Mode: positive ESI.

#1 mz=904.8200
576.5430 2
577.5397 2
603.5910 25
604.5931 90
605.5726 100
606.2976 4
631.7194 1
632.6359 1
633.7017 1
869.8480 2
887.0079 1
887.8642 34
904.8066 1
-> Ion formula probably C57H108NO6+. The selected precursor is its M+2 isotope peak. Elutes at 4116 s.

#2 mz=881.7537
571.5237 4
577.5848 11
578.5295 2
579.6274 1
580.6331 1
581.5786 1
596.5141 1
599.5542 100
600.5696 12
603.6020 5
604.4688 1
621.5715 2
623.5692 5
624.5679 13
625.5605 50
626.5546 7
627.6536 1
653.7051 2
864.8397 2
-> Composition C55H102NaO6+; not identified further. A better scan would help confirm this. Elutes at 4122 s.

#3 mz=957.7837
353.2618 6
599.6897 3
605.6584 5 C42H85O+
625.6691 3
627.5924 70 C39H79O5+
628.5928 4
647.5421 12
651.5919 8 C41H79O5+
653.6522 9
673.5862 100 C45H78NaO2+
674.5897 5
675.5988 82
676.5327 4
701.6085 14 C45H81O5+
939.9918 2
940.9095 3
-> C61H106NaO6+; most likely C61H106O6 as [M+Na]+. No structure assigned. A better scan would help confirm this. (p = 0.92). Elutes at 4124 s.

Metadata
Organism or sample type: Homo sapiens
Mass spectrometer: LTQ Orbitrap Velos
Preparation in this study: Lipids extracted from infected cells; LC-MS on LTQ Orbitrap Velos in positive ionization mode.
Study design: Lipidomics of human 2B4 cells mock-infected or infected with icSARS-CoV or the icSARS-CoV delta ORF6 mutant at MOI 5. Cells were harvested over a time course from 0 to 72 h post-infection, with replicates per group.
Run details: material: cells; treatment: mock infection; method: lipidomics, positive ionization, LTQ Orbitrap Velos; dose: MOI 5; strain: 2B4; time: 48 h post-infection
Dataset: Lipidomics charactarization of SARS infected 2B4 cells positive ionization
Tags: proteomics
